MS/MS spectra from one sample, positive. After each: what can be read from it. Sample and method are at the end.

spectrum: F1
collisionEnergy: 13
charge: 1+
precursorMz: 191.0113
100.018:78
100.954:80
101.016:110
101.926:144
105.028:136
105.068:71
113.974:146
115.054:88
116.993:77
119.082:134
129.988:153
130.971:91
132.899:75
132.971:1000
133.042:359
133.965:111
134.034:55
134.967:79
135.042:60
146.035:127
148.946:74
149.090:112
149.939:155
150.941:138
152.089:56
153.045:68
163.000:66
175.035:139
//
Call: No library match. No formula scored well. Eluted at 21.7 min.

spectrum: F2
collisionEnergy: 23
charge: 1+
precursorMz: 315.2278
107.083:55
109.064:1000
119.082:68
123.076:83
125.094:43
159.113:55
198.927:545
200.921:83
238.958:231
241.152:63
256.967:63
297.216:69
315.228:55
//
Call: Likely progesterone, CC(=O)C1CCC2C3CCC4=CC(=O)CCC4(C)C3CCC12C (C21H30O2, [M+H]+). Class: Steroids and steroid derivatives. (p = 0.79). Eluted at 22.1 min.
Structure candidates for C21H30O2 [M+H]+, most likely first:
0.79 progesterone, CC(=O)C1CCC2C3CCC4=CC(=O)CCC4(C)C3CCC12C
0.21 not listed
Fragment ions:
109.064 C7H9O+
315.228 precursor

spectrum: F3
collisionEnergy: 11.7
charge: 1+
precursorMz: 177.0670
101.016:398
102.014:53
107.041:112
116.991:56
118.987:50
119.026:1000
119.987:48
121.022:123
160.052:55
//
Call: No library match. Ranked ion formulas (unconfirmed): C6H13N2O2S+ (38% of fragment height). Eluted at 22.9 min.

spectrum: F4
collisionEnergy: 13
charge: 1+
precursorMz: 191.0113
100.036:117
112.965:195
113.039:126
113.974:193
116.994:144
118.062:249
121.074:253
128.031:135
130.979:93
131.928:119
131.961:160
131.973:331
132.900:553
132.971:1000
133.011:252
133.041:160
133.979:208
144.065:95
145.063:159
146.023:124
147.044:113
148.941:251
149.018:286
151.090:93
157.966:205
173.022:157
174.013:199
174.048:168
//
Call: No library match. No formula scored well. Precursor loses C6H6 to 112.965. Eluted at 20.0 min.

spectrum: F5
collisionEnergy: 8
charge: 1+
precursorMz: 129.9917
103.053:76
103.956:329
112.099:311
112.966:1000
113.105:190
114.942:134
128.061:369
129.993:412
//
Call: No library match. No formula scored well. Precursor loses NH3 to 112.966. Eluted at 21.3 min.

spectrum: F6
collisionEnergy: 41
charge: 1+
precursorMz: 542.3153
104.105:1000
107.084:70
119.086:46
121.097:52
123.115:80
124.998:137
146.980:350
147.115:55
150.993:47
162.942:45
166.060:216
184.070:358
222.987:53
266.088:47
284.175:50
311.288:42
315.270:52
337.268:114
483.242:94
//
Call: The ion is C26H50NNaO7P+. Eluted at 16.9 min.

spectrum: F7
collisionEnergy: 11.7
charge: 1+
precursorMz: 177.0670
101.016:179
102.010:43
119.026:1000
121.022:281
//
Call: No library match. Ranked ion formulas (unconfirmed): C6H13N2O2S+ (38% of fragment height). Eluted at 17.5 min.

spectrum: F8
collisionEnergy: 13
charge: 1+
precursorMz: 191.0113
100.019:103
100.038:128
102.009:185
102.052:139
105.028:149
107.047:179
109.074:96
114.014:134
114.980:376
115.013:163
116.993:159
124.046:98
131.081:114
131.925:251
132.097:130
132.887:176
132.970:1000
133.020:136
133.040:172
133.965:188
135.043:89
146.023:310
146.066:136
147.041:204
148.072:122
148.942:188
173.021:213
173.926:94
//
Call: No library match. No formula scored well. Fragments with one fitting formula: 100.038 C4H6NO2+. Eluted at 21.0 min.

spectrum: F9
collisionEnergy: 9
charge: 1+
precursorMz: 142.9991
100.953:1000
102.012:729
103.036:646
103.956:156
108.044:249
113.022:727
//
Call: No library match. No formula scored well. Precursor loses C3H6 to 100.953. Eluted at 19.5 min.

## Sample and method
Sample origin: Homo sapiens
Acquired on: Agilent 6550 QTOF
Material: follicular fluid
Method: RPLC positive mode
Sample: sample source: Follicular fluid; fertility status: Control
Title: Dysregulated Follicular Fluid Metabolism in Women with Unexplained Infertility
